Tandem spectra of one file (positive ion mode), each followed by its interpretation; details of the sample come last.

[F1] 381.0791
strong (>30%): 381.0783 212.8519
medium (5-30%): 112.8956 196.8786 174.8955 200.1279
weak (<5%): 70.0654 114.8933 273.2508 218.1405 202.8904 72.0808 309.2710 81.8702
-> Reads as inorganic or metal-containing ion. Confidence 0.80. Retention 15 s.

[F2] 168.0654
strong (>30%): 168.0655 [C8H10NO3+ (precursor)]
medium (5-30%): 96.0443 [C5H6NO+ (loss of C3H4O2)] 151.0865
weak (<5%): 73.0287 [C3H5O2+ (loss of C5H5NO)] 109.0760 126.0773 141.0405 97.0760 150.0552 [C8H8NO2+ (loss of H2O)] 72.0810 124.0390 [C6H6NO2+ (loss of C2H4O)] 122.0600 [C7H8NO+ (loss of CH2O2)] 150.0911 95.0605
-> Likely formula C8H10NO3 ([M]+, ion C8H10NO3+). Confidence 0.71. Retention 16 s.
Candidates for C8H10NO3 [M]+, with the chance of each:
- 3-(3-hydroxypyridin-1-ium-1-yl)propanoate, O=C(O)CC[n+]1cccc(O)c1, p=43%
- other, p=57%

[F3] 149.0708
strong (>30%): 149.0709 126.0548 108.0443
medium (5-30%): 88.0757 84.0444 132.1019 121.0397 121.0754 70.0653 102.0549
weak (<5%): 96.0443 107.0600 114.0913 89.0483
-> Composition C8H9N2O+; not identified further. This scan alone may not settle the call. Retention 16 s.

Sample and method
Sample origin: Homo sapiens
MS platform: Q Exactive
Study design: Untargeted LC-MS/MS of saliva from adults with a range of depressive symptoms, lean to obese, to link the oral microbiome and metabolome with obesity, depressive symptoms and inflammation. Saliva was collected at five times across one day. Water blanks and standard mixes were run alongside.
Extract: 80% methanol
Material: saliva
Time: waking
Study: SEED - Saliva Dataset
MassIVE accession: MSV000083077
